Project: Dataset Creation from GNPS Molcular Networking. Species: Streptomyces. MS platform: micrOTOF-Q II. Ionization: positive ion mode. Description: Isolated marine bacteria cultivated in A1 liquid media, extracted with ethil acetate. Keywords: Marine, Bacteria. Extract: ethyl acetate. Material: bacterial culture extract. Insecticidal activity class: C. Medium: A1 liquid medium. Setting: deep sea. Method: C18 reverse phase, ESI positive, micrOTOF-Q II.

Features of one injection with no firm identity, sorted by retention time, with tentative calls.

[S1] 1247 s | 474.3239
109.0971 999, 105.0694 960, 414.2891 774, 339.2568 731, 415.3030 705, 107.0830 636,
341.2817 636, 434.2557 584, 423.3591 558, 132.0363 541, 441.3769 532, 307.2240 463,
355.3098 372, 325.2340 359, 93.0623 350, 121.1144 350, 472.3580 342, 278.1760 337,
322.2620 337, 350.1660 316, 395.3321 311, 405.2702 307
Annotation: Tentative composition C28H44NO5+. This ion alone may not settle the call. Much of the strong signal is not assigned to this ion.

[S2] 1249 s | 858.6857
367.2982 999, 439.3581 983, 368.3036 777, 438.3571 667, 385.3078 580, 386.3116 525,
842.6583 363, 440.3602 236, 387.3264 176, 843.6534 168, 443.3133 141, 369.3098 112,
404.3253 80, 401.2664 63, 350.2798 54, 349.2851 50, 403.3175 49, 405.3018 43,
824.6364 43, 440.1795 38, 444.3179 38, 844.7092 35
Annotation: C52H92NO8+; most likely C26H44O4 as [2M+NH4]+. No structure assigned. Likely class: Steroids and steroid derivatives. This ion alone may not settle the call.

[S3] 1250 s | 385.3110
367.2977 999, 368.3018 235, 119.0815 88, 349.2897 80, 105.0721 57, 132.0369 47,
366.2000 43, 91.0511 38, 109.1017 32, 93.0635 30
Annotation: Neutral losses: H2O to 367.2977. Tentative composition C26H41O2+.

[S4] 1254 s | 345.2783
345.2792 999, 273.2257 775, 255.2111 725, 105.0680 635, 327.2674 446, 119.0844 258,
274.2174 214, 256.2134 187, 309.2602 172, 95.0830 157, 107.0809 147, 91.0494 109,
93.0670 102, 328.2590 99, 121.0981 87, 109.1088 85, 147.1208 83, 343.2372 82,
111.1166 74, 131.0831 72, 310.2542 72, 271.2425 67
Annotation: Neutral losses: H2O to 327.2674. Tentative composition C23H37O2+.

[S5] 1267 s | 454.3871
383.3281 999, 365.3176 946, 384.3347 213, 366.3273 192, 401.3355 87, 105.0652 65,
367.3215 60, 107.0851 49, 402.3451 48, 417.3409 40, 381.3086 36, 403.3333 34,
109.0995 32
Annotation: Tentatively 5beta-cholestane-3alpha,7alpha,12alpha,26-tetrol, CC(CO)CCCC(C)C1CCC2C3C(O)CC4CC(O)CCC4(C)C3CC(O)C12C or a related isomer (C27H48O4, [M+NH4]+).
Candidates for C27H48O4 [M+NH4]+, with the chance of each: 8% Cholestane-3,7,12,25-tetrol, CC(CCCC(C)(C)O)C1CCC2C3C(O)CC4CC(O)CCC4(C)C3CC(O)C12C; 5% 5beta-Cholestane-3alpha,7alpha,12alpha,23-tetrol, CC(C)CC(O)CC(C)C1CCC2C3C(O)CC4CC(O)CCC4(C)C3CC(O)C12C; 4% 5beta-cholestane-3alpha,7alpha,12alpha,24-tetrol, CC(C)C(O)CCC(C)C1CCC2C3C(O)CC4CC(O)CCC4(C)C3CC(O)C12C; 3% 5beta-cholestane-3alpha,7alpha,12alpha,26-tetrol, CC(CO)CCCC(C)C1CCC2C3C(O)CC4CC(O)CCC4(C)C3CC(O)C12C; 80% not listed

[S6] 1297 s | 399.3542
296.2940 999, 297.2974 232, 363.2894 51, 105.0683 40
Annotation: Likely pendecamaine, CCCCCCCCCCCCCCCC(=O)NCCC[N+](C)(C)CC(=O)[O-] or a close isomer (C23H46N2O3, [M+H]+). Likely class: Carboxylic acids and derivatives.
Candidates for C23H46N2O3 [M+H]+, with the chance of each: 79% pendecamaine, CCCCCCCCCCCCCCCC(=O)NCCC[N+](C)(C)CC(=O)[O-]; 21% not listed

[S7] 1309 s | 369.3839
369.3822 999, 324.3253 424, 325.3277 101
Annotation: Neutral losses: C2H7N to 324.3253. Likely Stearamidopropyl dimethylamine, CCCCCCCCCCCCCCCCCC(=O)NCCCN(C)C or a close isomer (C23H48N2O, [M+H]+). Likely class: Fatty Acyls.
Candidates for C23H48N2O [M+H]+, with the chance of each: 80% Stearamidopropyl dimethylamine, CCCCCCCCCCCCCCCCCC(=O)NCCCN(C)C; 20% not listed

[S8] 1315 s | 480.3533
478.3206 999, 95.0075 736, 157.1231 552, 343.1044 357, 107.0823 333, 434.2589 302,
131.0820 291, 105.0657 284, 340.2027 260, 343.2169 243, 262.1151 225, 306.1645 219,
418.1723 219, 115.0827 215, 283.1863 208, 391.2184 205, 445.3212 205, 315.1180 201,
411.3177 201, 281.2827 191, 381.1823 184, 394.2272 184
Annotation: Low-mass fragments fit 157.1231 C9H17O2+. Formula: undetermined. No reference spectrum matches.
